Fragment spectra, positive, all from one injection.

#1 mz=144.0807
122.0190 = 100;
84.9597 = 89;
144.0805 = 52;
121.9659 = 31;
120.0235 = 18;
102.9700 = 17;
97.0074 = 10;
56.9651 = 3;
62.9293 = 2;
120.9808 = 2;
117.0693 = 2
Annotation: Tentative composition C10H10N+. This spectrum alone may not be enough to confirm it. Some main peaks are unassigned, so the spectrum may be mixed. Observed at 152 s.

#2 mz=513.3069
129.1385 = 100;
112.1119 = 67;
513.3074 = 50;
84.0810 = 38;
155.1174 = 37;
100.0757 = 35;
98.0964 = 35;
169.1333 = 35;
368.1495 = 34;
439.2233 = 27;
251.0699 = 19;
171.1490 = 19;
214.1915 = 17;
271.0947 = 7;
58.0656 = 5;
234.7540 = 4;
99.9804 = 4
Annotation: Small ions: 171.1490 C9H19N2O+, 169.1333 C9H17N2O+, 129.1385 C7H17N2+, 112.1119 C7H14N+, 100.0757 C5H10NO+, 98.0964 C6H12N+, 84.0810 C5H10N+. Formula candidates: C28H41N4O5+ 0.10. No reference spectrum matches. Observed at 62 s.

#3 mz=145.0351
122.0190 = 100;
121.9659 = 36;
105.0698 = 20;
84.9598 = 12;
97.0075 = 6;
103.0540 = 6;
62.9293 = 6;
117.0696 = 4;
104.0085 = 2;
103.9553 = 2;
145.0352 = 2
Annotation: No confident formula. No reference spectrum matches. Observed at 182 s.

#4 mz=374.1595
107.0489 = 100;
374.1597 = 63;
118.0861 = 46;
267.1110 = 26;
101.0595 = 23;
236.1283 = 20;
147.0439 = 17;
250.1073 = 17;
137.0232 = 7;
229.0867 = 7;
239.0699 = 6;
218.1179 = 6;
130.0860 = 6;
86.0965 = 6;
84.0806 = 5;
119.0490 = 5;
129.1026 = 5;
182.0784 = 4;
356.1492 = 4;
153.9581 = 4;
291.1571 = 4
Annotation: Tentative composition C20H24NO6+. Observed at 159 s.
Chance of each structure for C20H23NO6 [M+H]+: O=C(O)CCCCNC(Cc1ccc(O)cc1)C(=O)c1ccc(O)cc1O (in silico), p=0.12; something else, p=0.88
Fragment ions: m/z 374.1597 precursor; m/z 356.1492 C20H22NO5+ loss of H2O; m/z 250.1073 C13H16NO4+; m/z 239.0699 C15H11O3+; m/z 236.1283 C13H18NO3+; m/z 218.1179 C13H16NO2+; m/z 147.0439 C9H7O2+; m/z 137.0232 C7H5O3+; m/z 130.0860 C6H12NO2+; m/z 119.0490 C8H7O+; m/z 118.0861 C5H12NO2+; m/z 107.0489 C7H7O+; m/z 101.0595 C5H9O2+; m/z 86.0965 C5H12N+; m/z 84.0806 C5H10N+

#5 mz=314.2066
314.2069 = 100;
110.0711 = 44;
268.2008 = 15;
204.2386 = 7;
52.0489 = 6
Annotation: Tentative composition C15H28N3O4+. Observed at 62 s.
Fragment ions: m/z 314.2069 precursor; m/z 268.2008 C14H26N3O2+ loss of CH2O2; m/z 110.0711 C5H8N3+

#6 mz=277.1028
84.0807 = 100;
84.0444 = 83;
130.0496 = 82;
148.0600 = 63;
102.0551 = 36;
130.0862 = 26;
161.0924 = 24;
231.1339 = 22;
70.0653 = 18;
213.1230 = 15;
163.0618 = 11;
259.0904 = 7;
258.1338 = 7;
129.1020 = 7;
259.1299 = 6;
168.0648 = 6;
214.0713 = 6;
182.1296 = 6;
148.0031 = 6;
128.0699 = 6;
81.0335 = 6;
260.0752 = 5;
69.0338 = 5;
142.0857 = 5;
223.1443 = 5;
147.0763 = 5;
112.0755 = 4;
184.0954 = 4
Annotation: Tentatively .gamma.-Glutamyl-L-glutamic Acid, NC(CCC(=O)NC(CCC(=O)O)C(=O)O)C(=O)O (C10H16N2O7, [M+H]+). Likely class: Carboxylic acids and derivatives. Observed at 19 s.
Chance of each structure for C10H16N2O7 [M+H]+: .gamma.-Glutamyl-L-glutamic Acid, NC(CCC(=O)NC(CCC(=O)O)C(=O)O)C(=O)O, p=0.54; Glu-glu, NC(CCC(=O)O)C(=O)NC(CCC(=O)O)C(=O)O, p=0.09; something else, p=0.37
Fragment ions: m/z 260.0752 C10H14NO7+ loss of NH3; m/z 214.0713 C9H12NO5+ loss of CH5NO2; m/z 168.0648 C8H10NO3+; m/z 163.0618 C9H9NO2+•; m/z 161.0924 C6H13N2O3+; m/z 148.0600 C5H10NO4+; m/z 147.0763 C5H11N2O3+; m/z 142.0857 C7H12NO2+; m/z 130.0862 C6H12NO2+; m/z 130.0496 C5H8NO3+; m/z 129.1020 C6H13N2O+; m/z 128.0699 C6H10NO2+; m/z 112.0755 C6H10NO+; m/z 102.0551 C4H8NO2+; m/z 84.0807 C5H10N+; m/z 84.0444 C4H6NO+; m/z 81.0335 C5H5O+; m/z 70.0653 C4H8N+; m/z 69.0338 C4H5O+

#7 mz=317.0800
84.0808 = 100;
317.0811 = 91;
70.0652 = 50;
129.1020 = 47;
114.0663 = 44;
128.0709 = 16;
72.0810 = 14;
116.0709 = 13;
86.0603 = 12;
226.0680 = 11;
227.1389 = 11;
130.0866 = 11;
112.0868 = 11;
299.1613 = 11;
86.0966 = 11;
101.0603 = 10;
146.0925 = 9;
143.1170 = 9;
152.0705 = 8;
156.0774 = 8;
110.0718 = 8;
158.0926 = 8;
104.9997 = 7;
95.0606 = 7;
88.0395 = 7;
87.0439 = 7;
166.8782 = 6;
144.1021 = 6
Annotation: Small ions: 152.0705 C8H10NO2+, 144.1021 C7H14NO2+, 130.0866 C6H12NO2+, 129.1020 C6H13N2O+, 128.0709 C6H10NO2+, 116.0709 C5H10NO2+, 114.0663 C4H8N3O+, 112.0868 C5H10N3+, 101.0603 C5H9O2+, 95.0606 C5H7N2+, 88.0395 C3H6NO2+, 87.0439 C4H7O2+, 86.0966 C5H12N+, 86.0603 C4H8NO+, 84.0808 C5H10N+, 72.0810 C4H10N+, 70.0652 C4H8N+. No confident formula. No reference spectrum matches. Observed at 21 s.

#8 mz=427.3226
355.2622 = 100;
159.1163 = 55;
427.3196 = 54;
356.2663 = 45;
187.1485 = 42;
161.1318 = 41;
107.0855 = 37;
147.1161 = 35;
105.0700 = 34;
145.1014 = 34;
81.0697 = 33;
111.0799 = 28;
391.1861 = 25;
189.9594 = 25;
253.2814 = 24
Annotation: [M+NH4]+ of C24H40O5; a weak lead is Muricholic acid, CC(CCC(=O)O)C1CCC2C3C(O)C(O)C4CC(O)CCC4(C)C3CCC12C or something close to it. What was isolated is the M+1 isotope of that ion. Observed at 260 s.

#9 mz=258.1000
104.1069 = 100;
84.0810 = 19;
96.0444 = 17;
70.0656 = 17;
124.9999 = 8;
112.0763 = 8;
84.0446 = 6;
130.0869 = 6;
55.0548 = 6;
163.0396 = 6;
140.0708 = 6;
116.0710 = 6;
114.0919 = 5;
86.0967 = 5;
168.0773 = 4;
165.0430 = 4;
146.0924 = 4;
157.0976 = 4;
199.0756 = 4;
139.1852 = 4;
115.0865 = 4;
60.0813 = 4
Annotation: Small ions: 140.0708 C7H10NO2+, 116.0710 C5H10NO2+, 112.0763 C6H10NO+, 104.1069 C5H14NO+, 96.0444 C5H6NO+, 86.0967 C5H12N+, 84.0810 C5H10N+, 84.0446 C4H6NO+, 70.0656 C4H8N+, 55.0548 C4H7+. Formula candidates: C11H17ClN3O2+ 0.20. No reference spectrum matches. Observed at 28 s.

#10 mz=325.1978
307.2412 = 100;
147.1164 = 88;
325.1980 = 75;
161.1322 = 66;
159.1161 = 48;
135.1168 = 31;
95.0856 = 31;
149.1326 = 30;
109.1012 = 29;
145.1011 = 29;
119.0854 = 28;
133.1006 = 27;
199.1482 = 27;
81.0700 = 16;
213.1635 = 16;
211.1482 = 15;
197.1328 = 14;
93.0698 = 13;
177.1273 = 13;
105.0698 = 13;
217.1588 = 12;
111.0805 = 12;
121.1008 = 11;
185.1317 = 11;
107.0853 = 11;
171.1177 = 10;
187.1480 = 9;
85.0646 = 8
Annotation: Small ions: 161.1322 C12H17+, 159.1161 C12H15+, 149.1326 C11H17+, 147.1164 C11H15+, 145.1011 C11H13+, 135.1168 C10H15+, 133.1006 C10H13+, 121.1008 C9H13+, 119.0854 C9H11+, 111.0805 C7H11O+, 109.1012 C8H13+, 107.0853 C8H11+, 105.0698 C8H9+, 95.0856 C7H11+, 93.0698 C7H9+, 85.0646 C5H9O+, 81.0700 C6H9+. No confident formula. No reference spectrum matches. Observed at 270 s.

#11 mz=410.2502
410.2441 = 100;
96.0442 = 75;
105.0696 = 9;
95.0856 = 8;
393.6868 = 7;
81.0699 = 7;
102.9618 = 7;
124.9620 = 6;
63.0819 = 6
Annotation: Small ions: 105.0696 C8H9+, 96.0442 C5H6NO+, 95.0856 C7H11+, 81.0699 C6H9+. Formula candidates: C26H36NOS+ 0.22. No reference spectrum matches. Observed at 265 s.

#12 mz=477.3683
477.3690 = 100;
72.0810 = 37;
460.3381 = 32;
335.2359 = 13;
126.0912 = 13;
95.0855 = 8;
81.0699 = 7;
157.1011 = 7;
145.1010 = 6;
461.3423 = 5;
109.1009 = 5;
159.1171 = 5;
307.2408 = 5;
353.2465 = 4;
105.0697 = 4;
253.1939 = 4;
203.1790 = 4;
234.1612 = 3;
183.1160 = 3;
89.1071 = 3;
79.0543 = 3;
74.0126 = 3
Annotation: C28H49N2O4+; most likely C28H48N2O4 as [M+H]+. No structure assigned. Observed at 228 s.
Chance of each structure for C28H48N2O4 [M+H]+: CC(CCC(=O)NCCCCN)C1CCC2C3C(=O)C(O)C4CC(O)CCC4(C)C3CCC12C (in silico), p=0.11; CC(CCC(=O)NCCCCN)C1CCC2C3C(O)CC4CC(=O)CCC4(C)C3CC(O)C12C (in silico), p=0.05; something else, p=0.84
Fragment ions: m/z 477.3690 precursor; m/z 253.1939 C19H25+; m/z 203.1790 C15H23+; m/z 183.1160 C14H15+; m/z 159.1171 C12H15+; m/z 157.1011 C12H13+; m/z 145.1010 C11H13+; m/z 126.0912 C7H12NO+; m/z 109.1009 C8H13+; m/z 105.0697 C8H9+; m/z 95.0855 C7H11+; m/z 89.1071 C4H13N2+; m/z 81.0699 C6H9+; m/z 79.0543 C6H7+; m/z 72.0810 C4H10N+

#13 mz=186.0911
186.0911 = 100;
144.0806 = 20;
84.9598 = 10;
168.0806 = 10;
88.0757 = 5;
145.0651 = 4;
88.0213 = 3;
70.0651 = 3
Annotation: C12H12NO+; most likely C12H11NO as [M+H]+. No structure assigned. Observed at 198 s.
Chance of each structure for C12H11NO [M+H]+: N-acetyl-2-naphthylamine, CC(=O)Nc1ccc2ccccc2c1, p=0.06; N-naphthalen-1-ylacetamide, CC(=O)Nc1cccc2ccccc12, p=0.05; something else, p=0.89
Fragment ions: m/z 186.0911 precursor; m/z 168.0806 C12H10N+ loss of H2O; m/z 145.0651 C10H9O+ loss of C2H3N; m/z 144.0806 C10H10N+ loss of C2H2O; m/z 70.0651 C4H8N+

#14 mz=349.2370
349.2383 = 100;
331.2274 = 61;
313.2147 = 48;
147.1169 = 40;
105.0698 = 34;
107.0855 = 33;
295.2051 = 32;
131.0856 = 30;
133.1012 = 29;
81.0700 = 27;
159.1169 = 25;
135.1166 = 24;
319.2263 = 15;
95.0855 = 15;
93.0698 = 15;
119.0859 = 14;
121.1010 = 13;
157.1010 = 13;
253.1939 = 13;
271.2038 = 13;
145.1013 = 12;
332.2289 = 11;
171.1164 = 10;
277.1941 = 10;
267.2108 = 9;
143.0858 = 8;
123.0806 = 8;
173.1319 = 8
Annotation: [M+H]+ of C21H32O4; a weak lead is Alfadolone, CC12CC(=O)C3C(CCC4CC(O)CCC43C)C1CCC2C(=O)CO or something close to it. Observed at 227 s.
Chance of each structure for C21H32O4 [M+H]+: Alfadolone, CC12CC(=O)C3C(CCC4CC(O)CCC43C)C1CCC2C(=O)CO, p=0.46; CC(=O)C1(O)CCC2C3CCC4CC(O)CCC4(C)C3C(=O)CC21C, p=0.20; CC(=O)C1CCC2C3CCC4CC(O)C(O)CC4(C)C3C(=O)CC12C, p=0.07; something else, p=0.27
Fragment ions: m/z 349.2383 precursor; m/z 331.2274 C21H31O3+ loss of H2O; m/z 319.2263 C20H31O3+ loss of CH2O; m/z 313.2147 C21H29O2+ loss of 2 H2O; m/z 295.2051 C21H27O+ loss of 3 H2O; m/z 277.1941 C21H25+ loss of H8O4; m/z 267.2108 C20H27+ loss of CH6O4; m/z 253.1939 C19H25+ loss of C2H8O4; m/z 173.1319 C13H17+; m/z 171.1164 C13H15+; m/z 159.1169 C12H15+; m/z 157.1010 C12H13+; m/z 147.1169 C11H15+; m/z 145.1013 C11H13+; m/z 143.0858 C11H11+; m/z 135.1166 C10H15+; m/z 133.1012 C10H13+; m/z 131.0856 C10H11+; m/z 123.0806 C8H11O+; m/z 121.1010 C9H13+; m/z 119.0859 C9H11+; m/z 107.0855 C8H11+; m/z 105.0698 C8H9+; m/z 95.0855 C7H11+; m/z 93.0698 C7H9+; m/z 81.0700 C6H9+

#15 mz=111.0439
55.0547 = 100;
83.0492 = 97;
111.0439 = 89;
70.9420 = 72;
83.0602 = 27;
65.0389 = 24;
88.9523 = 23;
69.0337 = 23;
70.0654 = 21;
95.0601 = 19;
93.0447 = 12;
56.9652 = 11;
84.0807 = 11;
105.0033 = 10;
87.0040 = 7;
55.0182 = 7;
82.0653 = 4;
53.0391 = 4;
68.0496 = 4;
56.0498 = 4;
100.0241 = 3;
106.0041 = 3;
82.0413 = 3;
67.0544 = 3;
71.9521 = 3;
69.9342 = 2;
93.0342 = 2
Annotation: Mass differences fit CO to 83.0492, C2H2O to 69.0337, CH2O2 to 65.0389. Small ions: 83.0492 C5H7O+, 69.0337 C4H5O+, 65.0389 C5H5+, 55.0547 C4H7+, 55.0182 C3H3O+. No confident formula. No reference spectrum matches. Observed at 26 s.

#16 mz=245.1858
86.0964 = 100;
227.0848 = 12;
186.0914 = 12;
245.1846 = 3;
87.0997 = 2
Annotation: [M+H]+ of C12H24N2O3; a weak lead is Leucylleucine, CC(C)CC(N)C(=O)NC(CC(C)C)C(=O)O or something close to it. Likely class: Carboxylic acids and derivatives. Observed at 139 s.
Chance of each structure for C12H24N2O3 [M+H]+: Leucylleucine, CC(C)CC(N)C(=O)NC(CC(C)C)C(=O)O, p=0.50; H-Leu-Ile-OH, CCC(C)C(NC(=O)C(N)CC(C)C)C(=O)O, p=0.04; H-Ile-Leu-OH, CCC(C)C(N)C(=O)NC(CC(C)C)C(=O)O, p=0.03; something else, p=0.43
Fragment ions: m/z 245.1846 precursor; m/z 86.0964 C5H12N+

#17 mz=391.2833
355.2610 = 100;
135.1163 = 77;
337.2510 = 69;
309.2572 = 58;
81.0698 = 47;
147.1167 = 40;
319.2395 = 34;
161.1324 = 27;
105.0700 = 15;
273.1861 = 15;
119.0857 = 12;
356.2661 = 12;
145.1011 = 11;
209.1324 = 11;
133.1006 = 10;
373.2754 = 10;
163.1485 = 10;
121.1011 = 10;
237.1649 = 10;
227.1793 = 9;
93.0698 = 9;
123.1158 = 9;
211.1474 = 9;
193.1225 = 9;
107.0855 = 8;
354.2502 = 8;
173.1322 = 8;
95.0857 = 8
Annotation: C24H39O4+; most likely C24H38O4 as [M+H]+. No structure assigned. Likely class: Steroids and steroid derivatives. A better scan would help confirm this. Observed at 263 s.
Chance of each structure: 3a,7k-chenodeoxy-cholic-acid, CC(CCC(=O)O)C1CCC2C3C(=O)CC4CC(O)CCC4(C)C3CCC12C as [M+H]+, p=0.30; 3beta,6beta-Dihydroxychol-4-en-24-oic Acid, CC(CCC(=O)O)C1CCC2C3CC(O)C4=CC(O)CCC4(C)C3CCC12C as [M+H]+, p=0.21; 3alpha,12beta-Dihydroxy-5beta-chol-9(11)-en-24-oic Acid, CC(CCC(=O)O)C1CCC2C3CCC4CC(O)CCC4(C)C3=CC(O)C12C as [M+H]+, p=0.09; Muricholic acid, CC(CCC(=O)O)C1CCC2C3C(O)C(O)C4CC(O)CCC4(C)C3CCC12C as [M+H-H2O]+, p=0.07; 3beta-Hydroxy-11-oxo-5beta-cholan-24-oic Acid, CC(CCC(=O)O)C1CCC2C3CCC4CC(O)CCC4(C)C3C(=O)CC12C as [M+H]+, p=0.05; something else, p=0.28
Fragment ions: m/z 337.2510 C24H33O+ loss of 3 H2O; m/z 309.2572 C23H33+ loss of CH6O4; m/z 227.1793 C17H23+; m/z 211.1474 C16H19+; m/z 209.1324 C16H17+; m/z 193.1225 C12H17O2+; m/z 173.1322 C13H17+; m/z 163.1485 C12H19+; m/z 161.1324 C12H17+; m/z 147.1167 C11H15+; m/z 145.1011 C11H13+; m/z 135.1163 C10H15+; m/z 133.1006 C10H13+; m/z 123.1158 C9H15+; m/z 121.1011 C9H13+; m/z 119.0857 C9H11+; m/z 107.0855 C8H11+; m/z 105.0700 C8H9+; m/z 95.0857 C7H11+; m/z 93.0698 C7H9+; m/z 81.0698 C6H9+

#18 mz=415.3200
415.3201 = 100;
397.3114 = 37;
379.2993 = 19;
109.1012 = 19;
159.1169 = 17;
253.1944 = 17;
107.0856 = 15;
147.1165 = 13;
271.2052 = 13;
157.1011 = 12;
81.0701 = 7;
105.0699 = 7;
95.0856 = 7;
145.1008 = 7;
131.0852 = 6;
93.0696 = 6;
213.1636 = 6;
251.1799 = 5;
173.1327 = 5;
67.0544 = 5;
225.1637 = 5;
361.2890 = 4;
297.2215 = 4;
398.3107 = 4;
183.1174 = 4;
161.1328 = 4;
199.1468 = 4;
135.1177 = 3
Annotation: Composition C27H43O3+; not identified further. Likely class: Steroids and steroid derivatives. Observed at 240 s.
Fragment ions: m/z 415.3201 precursor; m/z 379.2993 C27H39O+ loss of 2 H2O; m/z 361.2890 C27H37+ loss of 3 H2O; m/z 297.2215 C21H29O+; m/z 271.2052 C19H27O+; m/z 253.1944 C19H25+; m/z 225.1637 C17H21+; m/z 213.1636 C16H21+; m/z 183.1174 C14H15+; m/z 173.1327 C13H17+; m/z 161.1328 C12H17+; m/z 159.1169 C12H15+; m/z 157.1011 C12H13+; m/z 147.1165 C11H15+; m/z 145.1008 C11H13+; m/z 131.0852 C10H11+; m/z 109.1012 C8H13+; m/z 107.0856 C8H11+; m/z 105.0699 C8H9+; m/z 95.0856 C7H11+; m/z 93.0696 C7H9+; m/z 81.0701 C6H9+; m/z 67.0544 C5H7+

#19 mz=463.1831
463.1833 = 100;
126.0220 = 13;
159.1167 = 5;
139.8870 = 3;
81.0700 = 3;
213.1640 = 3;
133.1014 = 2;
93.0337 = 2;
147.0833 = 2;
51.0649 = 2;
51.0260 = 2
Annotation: Tentatively Diferuloyl putrescine, COc1cc(C=CC(=O)NCCCCNC(=O)C=Cc2ccc(O)c(OC)c2)ccc1O (C24H28N2O6, [M+Na]+). Likely class: Cinnamic acids and derivatives. This ion alone may not settle the call. Observed at 227 s.
Fragment ions: m/z 463.1833 precursor; m/z 213.1640 C16H21+; m/z 159.1167 C12H15+; m/z 133.1014 C10H13+; m/z 93.0337 C6H5O+; m/z 81.0700 C6H9+

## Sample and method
Source: Rattus norvegicus
Mass spectrometer: Q Exactive
Method: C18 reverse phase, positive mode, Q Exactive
Extract: 50% MeOH
Setting: site MI
Material: cecum
Title: CMI - SEED - Cecum Metabolomics
